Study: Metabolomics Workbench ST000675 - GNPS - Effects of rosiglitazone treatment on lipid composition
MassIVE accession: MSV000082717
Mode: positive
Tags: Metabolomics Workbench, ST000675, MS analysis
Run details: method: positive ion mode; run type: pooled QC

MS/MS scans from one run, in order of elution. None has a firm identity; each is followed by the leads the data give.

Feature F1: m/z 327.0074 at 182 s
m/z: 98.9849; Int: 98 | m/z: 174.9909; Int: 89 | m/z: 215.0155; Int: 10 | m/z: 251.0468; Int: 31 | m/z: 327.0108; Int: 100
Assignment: Tentative composition C9H19Cl3O4P+. A better scan would help confirm this.

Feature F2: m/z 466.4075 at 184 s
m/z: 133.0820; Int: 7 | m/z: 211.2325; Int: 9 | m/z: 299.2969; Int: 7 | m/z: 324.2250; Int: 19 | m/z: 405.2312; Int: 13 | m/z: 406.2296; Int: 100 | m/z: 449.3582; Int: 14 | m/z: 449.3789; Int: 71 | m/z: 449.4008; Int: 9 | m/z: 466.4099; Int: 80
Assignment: Tentative composition C25H56NO6+. A better scan would help confirm this.

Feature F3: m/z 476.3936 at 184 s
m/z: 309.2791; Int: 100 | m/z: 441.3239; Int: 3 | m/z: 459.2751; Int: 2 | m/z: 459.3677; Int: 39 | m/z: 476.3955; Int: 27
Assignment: Tentative composition C26H54NO6+. A better scan would help confirm this. Some main peaks are unassigned, so the spectrum may be mixed.

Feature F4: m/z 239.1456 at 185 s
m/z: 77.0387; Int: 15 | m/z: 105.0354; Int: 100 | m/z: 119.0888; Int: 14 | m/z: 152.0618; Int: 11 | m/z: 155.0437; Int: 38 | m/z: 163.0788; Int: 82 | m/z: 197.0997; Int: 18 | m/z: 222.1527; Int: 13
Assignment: Neutral losses: C3H6 to 197.0997. By mass alone: 77.0387 C6H5+. No confident formula. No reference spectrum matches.

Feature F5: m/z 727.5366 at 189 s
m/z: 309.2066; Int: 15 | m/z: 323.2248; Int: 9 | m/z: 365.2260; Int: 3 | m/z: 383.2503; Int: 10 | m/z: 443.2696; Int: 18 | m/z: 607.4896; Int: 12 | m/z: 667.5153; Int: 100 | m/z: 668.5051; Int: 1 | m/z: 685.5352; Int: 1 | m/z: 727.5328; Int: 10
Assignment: Neutral losses: C2H4O2 to 667.5153. Candidate ion formulas, none certain: C40H76N2O7P+ (97% of fragment height). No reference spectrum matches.

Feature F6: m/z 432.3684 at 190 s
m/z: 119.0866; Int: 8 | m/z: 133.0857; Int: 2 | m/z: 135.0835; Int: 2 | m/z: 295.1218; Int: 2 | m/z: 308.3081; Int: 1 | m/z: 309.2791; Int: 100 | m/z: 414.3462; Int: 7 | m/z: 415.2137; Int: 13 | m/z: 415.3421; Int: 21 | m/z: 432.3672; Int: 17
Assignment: Tentative composition C24H50NO5+. Some main peaks are unassigned, so the spectrum may be mixed.

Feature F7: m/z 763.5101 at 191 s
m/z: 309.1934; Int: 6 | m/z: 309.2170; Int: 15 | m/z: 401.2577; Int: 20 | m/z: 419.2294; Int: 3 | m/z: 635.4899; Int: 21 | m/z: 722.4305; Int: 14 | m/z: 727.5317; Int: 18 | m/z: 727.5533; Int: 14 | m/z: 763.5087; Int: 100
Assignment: [M+NH4]+ of C42H67NO10; a weak lead is Spinosyn D, CCC1CCCC(OC2CCC(N(C)C)C(C)O2)C(C)C(=O)C2=CC3C(C=C(C)C4CC(OC5OC(C)C(OC)C(OC)C5OC)CC43)C2CC(=O)O1 or something close to it.
Structure candidates for C42H67NO10 [M+NH4]+, most likely first: Spinosyn D, CCC1CCCC(OC2CCC(N(C)C)C(C)O2)C(C)C(=O)C2=CC3C(C=C(C)C4CC(OC5OC(C)C(OC)C(OC)C5OC)CC43)C2CC(=O)O1 (48%); not listed (52%)
Peak assignments: 309.1934 C17H27NO4+•; 309.2170 C17H29N2O3+; 401.2577 C27H33N2O+; 419.2294 C20H35O9+; 635.4899 C38H67O7+; 763.5087 C42H71N2O10+ (precursor)

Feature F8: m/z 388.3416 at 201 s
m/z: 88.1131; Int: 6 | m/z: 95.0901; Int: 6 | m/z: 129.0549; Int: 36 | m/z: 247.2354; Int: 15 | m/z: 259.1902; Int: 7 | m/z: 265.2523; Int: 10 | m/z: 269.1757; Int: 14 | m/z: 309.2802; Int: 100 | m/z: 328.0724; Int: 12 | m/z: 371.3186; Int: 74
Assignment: [M+NH4]+ of C22H42O4; a weak lead is 2-(2-hydroxyethoxy)ethyl (Z)-octadec-9-enoate, CCCCCCCCC=CCCCCCCCC(=O)OCCOCCO or something close to it. Class: Fatty Acyls. A better scan would help confirm this.
Structure candidates for C22H42O4 [M+NH4]+, most likely first: 2-(2-hydroxyethoxy)ethyl (Z)-octadec-9-enoate, CCCCCCCCC=CCCCCCCCC(=O)OCCOCCO (51%); not listed (49%)
Peak assignments: 129.0549 C6H9O3+; 259.1902 C14H27O4+; 309.2802 C20H37O2+ (loss of C2H9NO2)

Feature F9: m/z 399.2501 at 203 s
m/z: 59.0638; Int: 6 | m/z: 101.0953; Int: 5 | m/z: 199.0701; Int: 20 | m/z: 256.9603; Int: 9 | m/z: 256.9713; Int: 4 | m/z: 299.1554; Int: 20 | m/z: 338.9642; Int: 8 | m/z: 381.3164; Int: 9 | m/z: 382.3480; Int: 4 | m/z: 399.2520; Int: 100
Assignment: The ion is C18H40O7P+. A better scan would help confirm this.

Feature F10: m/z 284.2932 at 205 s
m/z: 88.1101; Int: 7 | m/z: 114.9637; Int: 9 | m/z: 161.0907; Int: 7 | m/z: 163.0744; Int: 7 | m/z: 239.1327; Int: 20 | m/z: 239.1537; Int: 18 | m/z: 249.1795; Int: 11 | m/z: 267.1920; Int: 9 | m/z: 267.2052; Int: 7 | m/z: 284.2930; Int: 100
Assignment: Tentative composition C18H38NO+.

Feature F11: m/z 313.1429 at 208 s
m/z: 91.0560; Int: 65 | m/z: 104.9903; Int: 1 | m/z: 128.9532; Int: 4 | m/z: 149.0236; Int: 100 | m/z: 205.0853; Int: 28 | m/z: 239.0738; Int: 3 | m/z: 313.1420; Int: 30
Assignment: [M+H]+ of C19H20O4; probably Benzyl butyl phthalate, CCCCOC(=O)c1ccccc1C(=O)OCc1ccccc1 or a near isomer.
Structure candidates for C19H20O4 [M+H]+, most likely first: Benzyl butyl phthalate, CCCCOC(=O)c1ccccc1C(=O)OCc1ccccc1 (45%); not listed (55%)
Peak assignments: 149.0236 C8H5O3+; 205.0853 C12H13O3+; 313.1420 C19H21O4+ (precursor)

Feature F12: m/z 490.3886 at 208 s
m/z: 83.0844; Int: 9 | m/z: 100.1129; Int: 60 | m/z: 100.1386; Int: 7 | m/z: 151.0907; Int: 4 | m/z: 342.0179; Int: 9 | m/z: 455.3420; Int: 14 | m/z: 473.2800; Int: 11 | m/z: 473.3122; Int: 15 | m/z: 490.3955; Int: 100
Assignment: By mass alone: 100.1129 C6H14N+. Candidate ion formulas, none certain: C30H52NO4+ (39% of fragment height). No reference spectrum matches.

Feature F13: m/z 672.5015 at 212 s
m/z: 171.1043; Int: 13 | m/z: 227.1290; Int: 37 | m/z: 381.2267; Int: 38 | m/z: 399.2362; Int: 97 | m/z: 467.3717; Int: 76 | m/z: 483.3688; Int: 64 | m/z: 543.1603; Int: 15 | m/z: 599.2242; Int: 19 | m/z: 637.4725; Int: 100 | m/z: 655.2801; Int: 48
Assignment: Tentative composition C37H70NO9+.
Peak assignments: 171.1043 C12H13N+•; 227.1290 C12H19O4+; 399.2362 C21H35O7+; 467.3717 C28H51O5+; 483.3688 C28H51O6+

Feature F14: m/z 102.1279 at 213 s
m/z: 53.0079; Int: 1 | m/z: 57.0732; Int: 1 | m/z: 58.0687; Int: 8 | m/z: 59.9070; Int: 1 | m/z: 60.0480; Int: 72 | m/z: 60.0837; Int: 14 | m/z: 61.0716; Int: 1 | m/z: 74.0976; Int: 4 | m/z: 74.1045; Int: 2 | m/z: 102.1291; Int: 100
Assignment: Tentative composition C6H16N+.

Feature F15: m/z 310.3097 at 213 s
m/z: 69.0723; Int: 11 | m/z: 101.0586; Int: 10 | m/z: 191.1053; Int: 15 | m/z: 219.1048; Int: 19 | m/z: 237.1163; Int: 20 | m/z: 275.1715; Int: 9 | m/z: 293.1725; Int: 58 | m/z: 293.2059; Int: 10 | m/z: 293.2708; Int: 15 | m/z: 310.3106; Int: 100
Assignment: Tentative composition C20H40NO+. A better scan would help confirm this.

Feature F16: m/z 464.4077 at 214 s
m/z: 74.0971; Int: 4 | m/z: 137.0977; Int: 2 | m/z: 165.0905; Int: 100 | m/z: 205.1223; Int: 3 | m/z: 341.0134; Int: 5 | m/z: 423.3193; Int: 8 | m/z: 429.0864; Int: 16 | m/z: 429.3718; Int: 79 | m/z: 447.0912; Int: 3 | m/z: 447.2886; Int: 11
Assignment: Likely formula C29H50O3 ([M+NH4]+, ion C29H54NO3+).
Structure candidates for C29H50O3 [M+NH4]+, most likely first: Cc1c(C)c2c(c(C)c1O)CCC(C)(CCCC(C)CCCC(C)CCCC(C)(C)O)O2 (25%); 13-hydroxy-alpha-tocopherol, Cc1c(C)c2c(c(C)c1O)CCC(C)(CCCC(C)CCCC(C)CCCC(C)CO)O2 (9%); Tocopherylquinone, CC1=C(C)C(=O)C(CCC(C)(O)CCCC(C)CCCC(C)CCCC(C)C)=C(C)C1=O (8%); Cc1c(C)c2c(c(C)c1O)CCC(C)(CCCC(C)CCCC(C)CCC(O)C(C)C)O2 (5%); Cc1c(C)c(O)c(C=CC(C)CCCC(C)CCCC(C)CCCC(C)(C)O)c(C)c1O (4%); not listed (49%)
Peak assignments: 165.0905 C10H13O2+; 429.3718 C29H49O2+ (loss of H2O + NH3)

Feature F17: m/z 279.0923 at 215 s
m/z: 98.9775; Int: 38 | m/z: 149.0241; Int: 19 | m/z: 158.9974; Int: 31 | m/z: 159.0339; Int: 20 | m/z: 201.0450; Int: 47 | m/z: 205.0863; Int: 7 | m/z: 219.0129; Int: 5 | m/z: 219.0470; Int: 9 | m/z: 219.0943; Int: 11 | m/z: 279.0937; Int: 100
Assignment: The ion is C18H16OP+.

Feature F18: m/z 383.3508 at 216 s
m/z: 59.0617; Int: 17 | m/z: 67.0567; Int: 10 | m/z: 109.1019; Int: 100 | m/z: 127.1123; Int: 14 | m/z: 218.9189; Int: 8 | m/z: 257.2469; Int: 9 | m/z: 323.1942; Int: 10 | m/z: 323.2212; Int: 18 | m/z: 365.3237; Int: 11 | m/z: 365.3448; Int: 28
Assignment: Tentative composition C24H47O3+. A better scan would help confirm this.
Structure candidates for C24H46O3 [M+H]+, most likely first: 4-(oxolan-2-yl)butan-2-yl hexadecanoate, CCCCCCCCCCCCCCCC(=O)OC(C)CCC1CCCO1 (8%); not listed (92%)
Peak assignments: 109.1019 C8H13+; 127.1123 C8H15O+; 257.2469 C16H33O2+

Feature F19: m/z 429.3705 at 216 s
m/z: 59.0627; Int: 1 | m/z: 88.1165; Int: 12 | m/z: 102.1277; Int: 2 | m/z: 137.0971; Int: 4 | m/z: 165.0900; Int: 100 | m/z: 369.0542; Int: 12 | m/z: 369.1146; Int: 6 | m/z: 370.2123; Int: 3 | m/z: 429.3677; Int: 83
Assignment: Candidate ion formulas, none certain: C29H49O2+ (39% of fragment height). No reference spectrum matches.

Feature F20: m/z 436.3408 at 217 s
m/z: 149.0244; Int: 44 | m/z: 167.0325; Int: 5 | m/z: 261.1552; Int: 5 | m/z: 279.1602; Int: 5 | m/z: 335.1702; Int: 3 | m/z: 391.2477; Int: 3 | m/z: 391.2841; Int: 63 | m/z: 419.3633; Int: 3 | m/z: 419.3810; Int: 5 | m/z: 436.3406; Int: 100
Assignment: Tentative composition C26H46NO4+. This spectrum alone may not be enough to confirm it.
Peak assignments: 279.1602 C16H23O4+; 391.2841 C24H39O4+ (loss of C2H7N); 436.3406 C26H46NO4+ (precursor)

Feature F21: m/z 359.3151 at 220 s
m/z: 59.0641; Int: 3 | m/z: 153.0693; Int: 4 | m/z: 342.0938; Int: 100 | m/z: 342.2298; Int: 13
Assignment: Tentative composition C21H43O4+. Some main peaks are unassigned, so the spectrum may be mixed.

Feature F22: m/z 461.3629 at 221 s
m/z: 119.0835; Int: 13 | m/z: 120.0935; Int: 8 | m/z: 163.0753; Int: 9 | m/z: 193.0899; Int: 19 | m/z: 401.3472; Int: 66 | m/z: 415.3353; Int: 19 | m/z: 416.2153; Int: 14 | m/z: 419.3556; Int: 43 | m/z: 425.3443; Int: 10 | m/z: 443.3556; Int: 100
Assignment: Neutral losses: H2O to 443.3556, C2H2O to 419.3556. Candidate ion formulas, none certain: C26H53O4S+ (70% of fragment height). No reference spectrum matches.

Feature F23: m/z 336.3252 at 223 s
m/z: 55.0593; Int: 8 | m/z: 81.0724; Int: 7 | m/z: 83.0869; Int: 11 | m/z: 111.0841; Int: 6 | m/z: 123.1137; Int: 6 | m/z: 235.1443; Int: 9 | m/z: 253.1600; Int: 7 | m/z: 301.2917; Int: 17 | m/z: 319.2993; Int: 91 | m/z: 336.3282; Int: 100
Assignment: Tentative composition C22H42NO+.
Peak assignments: 319.2993 C22H39O+ (loss of NH3); 336.3282 C22H42NO+ (precursor)

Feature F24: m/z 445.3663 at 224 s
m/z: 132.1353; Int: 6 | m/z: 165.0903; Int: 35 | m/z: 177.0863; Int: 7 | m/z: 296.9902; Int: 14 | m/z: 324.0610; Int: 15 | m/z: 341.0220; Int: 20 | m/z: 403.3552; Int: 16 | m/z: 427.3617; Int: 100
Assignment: Tentative composition C29H49O3+. A better scan would help confirm this.

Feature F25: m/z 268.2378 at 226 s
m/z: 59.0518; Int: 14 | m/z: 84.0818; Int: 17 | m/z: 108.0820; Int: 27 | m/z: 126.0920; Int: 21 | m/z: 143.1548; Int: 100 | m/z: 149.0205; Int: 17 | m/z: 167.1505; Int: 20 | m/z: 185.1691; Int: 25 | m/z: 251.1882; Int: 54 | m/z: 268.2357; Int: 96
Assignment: By mass alone: 143.1548 C8H19N2+, 126.0920 C7H12NO+. No confident formula. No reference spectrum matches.

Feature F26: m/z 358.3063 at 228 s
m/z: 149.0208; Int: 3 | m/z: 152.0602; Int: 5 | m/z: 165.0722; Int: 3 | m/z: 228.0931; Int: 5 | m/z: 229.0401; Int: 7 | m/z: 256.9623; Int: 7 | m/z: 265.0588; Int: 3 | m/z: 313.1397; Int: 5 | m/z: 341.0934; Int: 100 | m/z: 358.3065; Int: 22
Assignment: Tentative composition C22H41NNaO+. Another ion of the same compound would help confirm this. Some main peaks are unassigned, so the spectrum may be mixed.

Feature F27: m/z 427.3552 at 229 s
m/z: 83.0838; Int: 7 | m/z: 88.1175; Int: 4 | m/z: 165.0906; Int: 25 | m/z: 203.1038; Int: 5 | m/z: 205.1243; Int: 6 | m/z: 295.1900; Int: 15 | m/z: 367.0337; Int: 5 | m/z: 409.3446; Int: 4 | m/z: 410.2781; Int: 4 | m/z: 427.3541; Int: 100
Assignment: Tentative composition C29H47O2+.

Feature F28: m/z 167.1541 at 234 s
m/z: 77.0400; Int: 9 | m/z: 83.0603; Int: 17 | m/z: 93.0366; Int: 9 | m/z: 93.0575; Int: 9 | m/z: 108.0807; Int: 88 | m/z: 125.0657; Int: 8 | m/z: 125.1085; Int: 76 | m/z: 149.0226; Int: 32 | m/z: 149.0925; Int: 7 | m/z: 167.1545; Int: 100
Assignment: Tentative composition C10H19N2+. This spectrum alone may not be enough to confirm it.

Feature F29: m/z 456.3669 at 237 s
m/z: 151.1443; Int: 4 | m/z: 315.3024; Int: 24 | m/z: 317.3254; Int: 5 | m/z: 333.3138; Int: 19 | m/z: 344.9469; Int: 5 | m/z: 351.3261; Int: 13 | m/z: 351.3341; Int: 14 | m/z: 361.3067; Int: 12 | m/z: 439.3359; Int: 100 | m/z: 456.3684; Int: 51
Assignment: The ion is C26H50NO5+. A better scan would help confirm this.

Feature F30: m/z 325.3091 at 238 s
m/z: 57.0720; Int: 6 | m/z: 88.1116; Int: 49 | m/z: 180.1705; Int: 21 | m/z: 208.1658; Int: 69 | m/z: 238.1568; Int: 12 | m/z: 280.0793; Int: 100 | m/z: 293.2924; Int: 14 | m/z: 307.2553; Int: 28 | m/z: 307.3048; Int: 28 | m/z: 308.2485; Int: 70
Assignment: The ion is C21H41O2+. Another ion of the same compound would help confirm this.
